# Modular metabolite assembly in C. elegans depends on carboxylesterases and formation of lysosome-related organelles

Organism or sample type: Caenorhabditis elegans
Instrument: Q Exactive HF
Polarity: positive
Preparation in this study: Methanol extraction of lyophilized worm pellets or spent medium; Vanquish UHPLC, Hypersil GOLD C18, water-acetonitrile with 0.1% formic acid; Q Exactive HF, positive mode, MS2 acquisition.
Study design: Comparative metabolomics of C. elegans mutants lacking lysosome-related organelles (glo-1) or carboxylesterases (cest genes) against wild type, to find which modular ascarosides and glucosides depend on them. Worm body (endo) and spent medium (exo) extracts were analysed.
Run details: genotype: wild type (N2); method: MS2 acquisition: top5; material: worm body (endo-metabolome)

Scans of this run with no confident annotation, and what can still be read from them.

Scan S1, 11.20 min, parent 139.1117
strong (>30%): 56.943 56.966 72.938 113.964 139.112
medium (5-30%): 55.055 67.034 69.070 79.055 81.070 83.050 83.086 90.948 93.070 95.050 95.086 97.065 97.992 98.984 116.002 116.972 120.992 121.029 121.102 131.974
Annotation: The ion is C9H15O+.

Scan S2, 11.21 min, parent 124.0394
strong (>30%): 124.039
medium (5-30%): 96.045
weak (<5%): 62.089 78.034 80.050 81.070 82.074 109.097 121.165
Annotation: Likely nicotinic acid, O=C(O)c1cccnc1 or a close isomer (C6H5NO2, [M+H]+). Confidence 0.72.
Annotated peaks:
  78.034 C5H4N+ (CH2O2 lost)
  80.050 C5H6N+ (CO2 lost)
  96.045 C5H6NO+ (CO lost)
  124.039 C6H6NO2+ precursor
Possible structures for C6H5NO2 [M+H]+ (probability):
  0.36 nicotinic acid, O=C(O)c1cccnc1
  0.07 Isonicotinic acid, O=C(O)c1ccncc1
  0.03 1,4-dihydrofuro[3,4-b]pyrrol-6-one, O=C1OCc2cc[nH]c21
  0.54 something else

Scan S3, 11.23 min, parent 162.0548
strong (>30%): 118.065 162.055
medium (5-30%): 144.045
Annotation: Likely Indole-3-carboxylic acid, O=C(O)c1c[nH]c2ccccc12 or a close isomer (C9H7NO2, [M+H]+). Likely class: Indoles and derivatives. Confidence 0.77.
Annotated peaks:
  118.065 C8H8N+ (CO2 lost)
  144.045 C9H6NO+ (H2O lost)
  162.055 C9H8NO2+ precursor

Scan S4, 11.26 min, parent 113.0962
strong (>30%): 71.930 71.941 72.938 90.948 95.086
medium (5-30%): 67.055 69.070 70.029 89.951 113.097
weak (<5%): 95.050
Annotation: Tentative composition C7H13O+. Some main peaks are unassigned, so the spectrum may be mixed.

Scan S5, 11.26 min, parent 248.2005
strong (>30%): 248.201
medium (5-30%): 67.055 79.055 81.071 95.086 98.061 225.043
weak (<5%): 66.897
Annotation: Tentative composition C16H26NO+. Confidence 0.73.
Annotated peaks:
  67.055 C5H7+
  79.055 C6H7+
  81.071 C6H9+
  95.086 C7H11+
  98.061 C5H8NO+
  248.201 C16H26NO+ precursor

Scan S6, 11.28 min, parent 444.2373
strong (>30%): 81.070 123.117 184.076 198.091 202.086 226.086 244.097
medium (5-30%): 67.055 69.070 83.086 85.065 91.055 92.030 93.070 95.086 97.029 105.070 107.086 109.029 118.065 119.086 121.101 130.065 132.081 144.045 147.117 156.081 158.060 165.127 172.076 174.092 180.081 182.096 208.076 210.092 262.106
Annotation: Fragments with one fitting formula: 156.081 C11H10N+, 132.081 C9H10N+, 130.065 C9H8N+, 123.117 C9H15+, 121.101 C9H13+, 119.086 C9H11+, 118.065 C8H8N+, 109.029 C6H5O2+, 107.086 C8H11+, 105.070 C8H9+, 97.029 C5H5O2+, 95.086 C7H11+, 93.070 C7H9+, 91.055 C7H7+, 85.065 C5H9O+, 83.086 C6H11+, 81.070 C6H9+, 69.070 C5H9+, 67.055 C5H7+. Commonly read as 130.065 (indole methylene), though other structures fit. No confident formula. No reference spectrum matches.

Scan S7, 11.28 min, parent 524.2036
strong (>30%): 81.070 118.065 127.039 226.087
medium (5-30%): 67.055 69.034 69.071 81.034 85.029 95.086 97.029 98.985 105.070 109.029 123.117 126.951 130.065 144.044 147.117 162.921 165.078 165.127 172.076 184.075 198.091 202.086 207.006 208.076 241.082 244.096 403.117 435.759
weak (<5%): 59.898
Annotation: Fragments with one fitting formula: 147.117 C11H15+, 127.039 C6H7O3+, 123.117 C9H15+, 118.065 C8H8N+, 109.029 C6H5O2+, 105.070 C8H9+, 97.029 C5H5O2+, 95.086 C7H11+, 85.029 C4H5O2+, 81.070 C6H9+, 81.034 C5H5O+, 69.034 C4H5O+, 67.055 C5H7+. No confident formula. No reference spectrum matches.

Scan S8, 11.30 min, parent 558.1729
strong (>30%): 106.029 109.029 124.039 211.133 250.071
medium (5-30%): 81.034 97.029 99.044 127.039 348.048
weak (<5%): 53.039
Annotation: Fragments with one fitting formula: 127.039 C6H7O3+, 124.039 C6H6NO2+, 109.029 C6H5O2+, 99.044 C5H7O2+, 97.029 C5H5O2+, 81.034 C5H5O+. No confident formula. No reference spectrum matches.

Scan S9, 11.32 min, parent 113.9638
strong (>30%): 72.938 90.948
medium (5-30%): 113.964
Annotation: Reads as iron adduct ion (FeC2H4NO+). Confidence 0.97.

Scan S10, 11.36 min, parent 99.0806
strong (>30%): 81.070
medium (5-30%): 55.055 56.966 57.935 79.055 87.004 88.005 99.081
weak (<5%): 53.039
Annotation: Ion C6H11O+, likely [M+H]+ of C6H10O; structure open. Confidence 0.79.
Annotated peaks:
  53.039 C4H5+ (C2H6O lost)
  55.055 C4H7+ (C2H4O lost)
  81.070 C6H9+ (H2O lost)
  99.081 C6H11O+ precursor
Possible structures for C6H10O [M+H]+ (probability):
  0.10 Cyclohexanone, O=C1CCCCC1
  0.90 something else

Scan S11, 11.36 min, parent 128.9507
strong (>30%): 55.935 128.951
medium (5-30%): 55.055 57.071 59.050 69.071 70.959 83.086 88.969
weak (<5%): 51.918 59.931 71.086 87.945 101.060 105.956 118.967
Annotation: No confident formula. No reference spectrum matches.

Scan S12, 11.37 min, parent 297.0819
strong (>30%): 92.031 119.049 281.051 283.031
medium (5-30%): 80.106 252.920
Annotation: Tentative composition C12H13F3N2NaO2+. Confidence 0.66.
Annotated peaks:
  92.031 C3H4F2N+
  119.049 C8H7O+
  281.051 C11H9F3N2NaO2+ (CH4 lost)

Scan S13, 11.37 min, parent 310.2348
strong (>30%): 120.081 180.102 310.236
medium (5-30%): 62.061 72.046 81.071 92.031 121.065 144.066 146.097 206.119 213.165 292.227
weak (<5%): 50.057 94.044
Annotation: Ion C16H33NNaO3+, likely [M+Na]+ of C16H33NO3; structure open. Another ion of the same compound would help confirm this. Confidence 0.90.
Annotated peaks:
  62.061 C2H8NO+
  72.046 C3H6NO+
  81.071 C6H9+
  120.081 C8H10N+
  121.065 C8H9O+
  310.236 C16H33NNaO3+ precursor

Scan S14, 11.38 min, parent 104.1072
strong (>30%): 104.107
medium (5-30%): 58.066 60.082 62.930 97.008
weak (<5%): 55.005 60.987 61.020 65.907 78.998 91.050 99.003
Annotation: Likely Choline, C[N+](C)(C)CCO or a close isomer (C5H14NO, [M]+).

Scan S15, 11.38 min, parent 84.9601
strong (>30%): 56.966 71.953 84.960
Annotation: Reads as inorganic or metal-containing ion. Confidence 0.80.
